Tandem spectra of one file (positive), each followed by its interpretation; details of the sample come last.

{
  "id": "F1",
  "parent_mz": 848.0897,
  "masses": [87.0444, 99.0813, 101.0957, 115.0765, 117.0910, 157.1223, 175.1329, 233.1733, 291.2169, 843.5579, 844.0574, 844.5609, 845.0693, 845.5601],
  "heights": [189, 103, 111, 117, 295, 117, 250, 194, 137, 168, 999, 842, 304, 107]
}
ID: Low-mass fragments fit 157.1223 C9H17O2+, 117.0910 C6H13O2+, 87.0444 C4H7O2+. Eluted at 9.2 min.

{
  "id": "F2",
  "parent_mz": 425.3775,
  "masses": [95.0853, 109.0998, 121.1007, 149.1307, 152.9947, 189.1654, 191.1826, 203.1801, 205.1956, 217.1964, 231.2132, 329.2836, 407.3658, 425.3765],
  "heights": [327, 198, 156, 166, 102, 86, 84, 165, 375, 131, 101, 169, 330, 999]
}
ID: Mass differences fit H2O to 407.3658. The ion is C30H49O+. Eluted at 9.2 min.

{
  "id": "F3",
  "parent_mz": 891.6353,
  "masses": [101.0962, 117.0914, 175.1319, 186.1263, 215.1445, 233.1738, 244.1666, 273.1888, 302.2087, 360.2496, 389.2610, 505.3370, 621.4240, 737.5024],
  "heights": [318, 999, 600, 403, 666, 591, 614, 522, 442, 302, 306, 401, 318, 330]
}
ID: Low-mass fragments fit 117.0914 C6H13O2+, 101.0962 C6H13O+. Eluted at 9.3 min.

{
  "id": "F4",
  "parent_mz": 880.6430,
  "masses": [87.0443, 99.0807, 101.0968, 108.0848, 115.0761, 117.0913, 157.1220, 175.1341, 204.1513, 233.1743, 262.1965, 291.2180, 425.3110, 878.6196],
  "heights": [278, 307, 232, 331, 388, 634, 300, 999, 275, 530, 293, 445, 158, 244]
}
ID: Low-mass fragments fit 117.0913 C6H13O2+, 115.0761 C6H11O2+, 101.0968 C6H13O+, 99.0807 C6H11O+, 87.0443 C4H7O2+. Eluted at 9.3 min.

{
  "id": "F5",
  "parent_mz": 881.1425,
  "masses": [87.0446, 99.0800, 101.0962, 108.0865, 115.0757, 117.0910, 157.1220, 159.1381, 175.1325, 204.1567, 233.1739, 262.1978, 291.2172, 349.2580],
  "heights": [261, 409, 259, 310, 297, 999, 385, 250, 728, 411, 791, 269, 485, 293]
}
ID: Low-mass fragments fit 159.1381 C9H19O2+, 117.0910 C6H13O2+, 115.0757 C6H11O2+, 101.0962 C6H13O+, 87.0446 C4H7O2+. Eluted at 9.3 min.

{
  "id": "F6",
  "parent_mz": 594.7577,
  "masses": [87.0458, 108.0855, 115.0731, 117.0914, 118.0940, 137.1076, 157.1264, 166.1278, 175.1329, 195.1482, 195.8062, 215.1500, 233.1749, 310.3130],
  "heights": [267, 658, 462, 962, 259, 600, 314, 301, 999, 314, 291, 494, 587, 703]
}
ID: Low-mass fragments fit 137.1076 C8H13N2+, 117.0914 C6H13O2+. Eluted at 9.3 min.

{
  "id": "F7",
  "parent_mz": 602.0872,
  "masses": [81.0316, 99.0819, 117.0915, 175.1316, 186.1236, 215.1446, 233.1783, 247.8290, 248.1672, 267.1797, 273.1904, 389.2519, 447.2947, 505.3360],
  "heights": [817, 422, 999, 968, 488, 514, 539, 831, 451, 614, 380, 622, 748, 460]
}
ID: Low-mass fragments fit 117.0915 C6H13O2+. Eluted at 9.3 min.

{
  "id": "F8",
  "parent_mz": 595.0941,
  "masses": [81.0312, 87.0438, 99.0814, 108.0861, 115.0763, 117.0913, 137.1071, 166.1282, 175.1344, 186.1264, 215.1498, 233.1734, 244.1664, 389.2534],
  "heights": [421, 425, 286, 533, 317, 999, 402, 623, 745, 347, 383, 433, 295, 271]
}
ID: Low-mass fragments fit 137.1071 C8H13N2+, 117.0913 C6H13O2+, 87.0438 C4H7O2+. Eluted at 9.3 min.

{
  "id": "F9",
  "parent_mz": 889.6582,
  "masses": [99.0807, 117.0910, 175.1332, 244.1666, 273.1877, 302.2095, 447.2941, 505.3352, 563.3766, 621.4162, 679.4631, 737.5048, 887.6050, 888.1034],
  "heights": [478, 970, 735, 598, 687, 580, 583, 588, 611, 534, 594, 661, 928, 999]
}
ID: Low-mass fragments fit 117.0910 C6H13O2+, 99.0807 C6H11O+. Eluted at 9.4 min.

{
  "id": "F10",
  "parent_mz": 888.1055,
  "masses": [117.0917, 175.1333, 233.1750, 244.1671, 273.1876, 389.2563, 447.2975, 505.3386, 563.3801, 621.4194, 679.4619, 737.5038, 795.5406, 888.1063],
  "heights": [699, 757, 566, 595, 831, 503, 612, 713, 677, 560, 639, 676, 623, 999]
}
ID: Low-mass fragments fit 117.0917 C6H13O2+. Eluted at 9.4 min.

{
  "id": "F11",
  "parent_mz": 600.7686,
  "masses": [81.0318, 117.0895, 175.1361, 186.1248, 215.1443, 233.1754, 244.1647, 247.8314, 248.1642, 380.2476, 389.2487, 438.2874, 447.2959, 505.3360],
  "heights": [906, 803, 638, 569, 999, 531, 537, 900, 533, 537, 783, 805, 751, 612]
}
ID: No annotation. Eluted at 9.4 min.

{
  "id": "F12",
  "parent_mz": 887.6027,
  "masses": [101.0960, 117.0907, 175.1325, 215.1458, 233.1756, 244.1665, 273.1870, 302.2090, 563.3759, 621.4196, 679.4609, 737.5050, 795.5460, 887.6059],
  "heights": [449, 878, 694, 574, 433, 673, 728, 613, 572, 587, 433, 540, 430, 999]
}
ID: Low-mass fragments fit 101.0960 C6H13O+. Eluted at 9.4 min.

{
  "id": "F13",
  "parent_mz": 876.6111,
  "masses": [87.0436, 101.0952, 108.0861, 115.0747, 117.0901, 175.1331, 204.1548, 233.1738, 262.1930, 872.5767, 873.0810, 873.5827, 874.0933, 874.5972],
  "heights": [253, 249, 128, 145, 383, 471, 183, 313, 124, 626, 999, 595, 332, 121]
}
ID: Low-mass fragments fit 87.0436 C4H7O2+. Eluted at 9.4 min.

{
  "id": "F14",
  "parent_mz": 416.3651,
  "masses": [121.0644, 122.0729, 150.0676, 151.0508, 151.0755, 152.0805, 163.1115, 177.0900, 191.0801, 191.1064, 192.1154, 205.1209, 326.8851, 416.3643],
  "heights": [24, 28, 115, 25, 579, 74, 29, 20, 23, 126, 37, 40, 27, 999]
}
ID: Candidate ion formulas, none certain: C24H51NO2P+ (score 0.11, explains 58%). Eluted at 9.4 min.

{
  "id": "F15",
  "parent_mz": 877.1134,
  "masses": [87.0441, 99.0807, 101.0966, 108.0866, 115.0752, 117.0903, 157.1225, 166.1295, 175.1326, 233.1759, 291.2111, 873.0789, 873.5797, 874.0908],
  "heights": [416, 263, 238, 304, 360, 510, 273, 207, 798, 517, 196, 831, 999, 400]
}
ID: Low-mass fragments fit 157.1225 C9H17O2+, 101.0966 C6H13O+, 99.0807 C6H11O+, 87.0441 C4H7O2+. Eluted at 9.4 min.

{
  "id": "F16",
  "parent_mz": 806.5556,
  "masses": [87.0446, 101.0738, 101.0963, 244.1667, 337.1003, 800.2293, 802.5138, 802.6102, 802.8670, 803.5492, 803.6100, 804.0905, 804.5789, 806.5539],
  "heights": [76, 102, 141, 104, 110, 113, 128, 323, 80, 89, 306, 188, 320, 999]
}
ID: Low-mass fragments fit 101.0963 C6H13O+, 87.0446 C4H7O2+. Eluted at 9.4 min.

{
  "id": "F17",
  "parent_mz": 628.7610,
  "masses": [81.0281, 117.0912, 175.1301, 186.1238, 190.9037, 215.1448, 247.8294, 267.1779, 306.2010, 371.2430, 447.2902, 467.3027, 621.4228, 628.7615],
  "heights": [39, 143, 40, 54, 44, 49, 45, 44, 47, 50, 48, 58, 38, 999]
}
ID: Likely inorganic or metal-containing ion. This scan alone may not settle the call. Eluted at 9.5 min.

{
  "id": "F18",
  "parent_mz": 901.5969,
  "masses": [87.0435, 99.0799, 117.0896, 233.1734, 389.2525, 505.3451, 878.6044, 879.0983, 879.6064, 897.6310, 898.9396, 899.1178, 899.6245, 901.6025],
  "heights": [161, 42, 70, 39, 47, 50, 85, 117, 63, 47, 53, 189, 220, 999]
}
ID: Low-mass fragments fit 87.0435 C4H7O2+. Eluted at 9.5 min.

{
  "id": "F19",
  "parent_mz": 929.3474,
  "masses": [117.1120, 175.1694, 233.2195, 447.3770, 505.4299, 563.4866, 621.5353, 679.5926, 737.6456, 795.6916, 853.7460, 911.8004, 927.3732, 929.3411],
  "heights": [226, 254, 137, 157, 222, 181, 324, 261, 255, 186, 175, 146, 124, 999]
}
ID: Unassigned. Eluted at 9.5 min.

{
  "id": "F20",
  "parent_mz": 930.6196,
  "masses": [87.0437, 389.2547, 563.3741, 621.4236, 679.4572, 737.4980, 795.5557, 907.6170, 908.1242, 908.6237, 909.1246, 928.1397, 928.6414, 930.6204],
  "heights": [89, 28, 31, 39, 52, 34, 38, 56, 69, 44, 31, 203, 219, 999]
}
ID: Low-mass fragments fit 87.0437 C4H7O2+. Eluted at 9.7 min.

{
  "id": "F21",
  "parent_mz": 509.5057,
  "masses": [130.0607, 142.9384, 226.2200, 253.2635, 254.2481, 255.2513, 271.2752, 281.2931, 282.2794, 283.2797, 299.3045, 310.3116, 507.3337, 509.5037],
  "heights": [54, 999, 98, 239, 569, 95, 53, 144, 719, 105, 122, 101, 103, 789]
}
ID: The ion is C32H65N2O2+. Eluted at 9.7 min.

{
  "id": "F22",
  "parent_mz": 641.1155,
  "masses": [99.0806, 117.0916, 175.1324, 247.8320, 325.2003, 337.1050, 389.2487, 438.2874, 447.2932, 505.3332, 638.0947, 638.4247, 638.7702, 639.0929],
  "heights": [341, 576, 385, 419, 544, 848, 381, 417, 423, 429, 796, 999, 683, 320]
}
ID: Best ion formula, uncertain: C30H25O16+. This scan alone may not settle the call. Some main peaks are unassigned, so the spectrum may be mixed. Eluted at 9.7 min.

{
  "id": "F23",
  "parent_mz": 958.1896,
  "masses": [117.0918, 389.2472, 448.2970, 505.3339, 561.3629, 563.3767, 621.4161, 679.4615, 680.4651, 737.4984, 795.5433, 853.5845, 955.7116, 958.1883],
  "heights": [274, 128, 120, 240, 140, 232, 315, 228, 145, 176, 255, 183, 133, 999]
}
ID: Low-mass fragments fit 117.0918 C6H13O2+. Eluted at 9.7 min.

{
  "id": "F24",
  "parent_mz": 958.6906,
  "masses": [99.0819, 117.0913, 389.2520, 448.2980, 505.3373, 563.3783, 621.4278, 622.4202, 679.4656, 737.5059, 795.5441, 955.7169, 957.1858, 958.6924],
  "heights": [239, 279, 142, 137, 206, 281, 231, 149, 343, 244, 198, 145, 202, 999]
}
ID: Low-mass fragments fit 117.0913 C6H13O2+. Eluted at 9.7 min.

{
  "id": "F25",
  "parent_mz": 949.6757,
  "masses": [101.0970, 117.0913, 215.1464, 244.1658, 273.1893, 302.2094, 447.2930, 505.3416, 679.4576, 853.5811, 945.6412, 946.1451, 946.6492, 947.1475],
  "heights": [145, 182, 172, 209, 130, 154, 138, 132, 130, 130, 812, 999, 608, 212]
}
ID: Low-mass fragments fit 117.0913 C6H13O2+. Eluted at 9.7 min.

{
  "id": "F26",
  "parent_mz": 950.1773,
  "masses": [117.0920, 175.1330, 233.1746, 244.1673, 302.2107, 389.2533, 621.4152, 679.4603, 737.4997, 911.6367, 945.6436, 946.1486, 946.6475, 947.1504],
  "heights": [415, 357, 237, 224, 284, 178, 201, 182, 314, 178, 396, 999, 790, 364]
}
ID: No confident match or formula. Eluted at 9.7 min.

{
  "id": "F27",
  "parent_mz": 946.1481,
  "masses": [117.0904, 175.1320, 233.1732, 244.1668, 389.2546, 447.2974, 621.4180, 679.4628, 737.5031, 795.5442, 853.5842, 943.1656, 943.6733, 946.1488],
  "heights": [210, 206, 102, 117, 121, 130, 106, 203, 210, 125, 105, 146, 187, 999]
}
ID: No confident match or formula. Eluted at 9.7 min.

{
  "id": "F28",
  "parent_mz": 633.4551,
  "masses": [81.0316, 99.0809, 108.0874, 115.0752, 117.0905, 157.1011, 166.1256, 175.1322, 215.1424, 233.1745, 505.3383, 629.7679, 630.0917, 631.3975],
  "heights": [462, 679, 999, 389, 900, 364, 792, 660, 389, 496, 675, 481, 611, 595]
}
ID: Low-mass fragments fit 157.1011 C12H13+, 115.0752 C6H11O2+, 99.0809 C6H11O+. Eluted at 9.7 min.

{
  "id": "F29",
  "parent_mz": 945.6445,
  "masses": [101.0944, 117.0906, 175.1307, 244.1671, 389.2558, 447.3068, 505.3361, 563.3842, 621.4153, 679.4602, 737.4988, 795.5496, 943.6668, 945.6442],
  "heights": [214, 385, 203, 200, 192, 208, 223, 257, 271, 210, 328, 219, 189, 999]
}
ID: Not annotated. Eluted at 9.7 min.

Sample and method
Organism or sample type: Homo sapiens
Instrument: maXis
Preparation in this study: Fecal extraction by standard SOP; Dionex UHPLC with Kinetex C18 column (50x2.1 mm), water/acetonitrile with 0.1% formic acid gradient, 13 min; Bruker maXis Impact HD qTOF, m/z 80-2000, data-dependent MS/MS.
Material: feces
Dataset: Danone fermentation study
Repository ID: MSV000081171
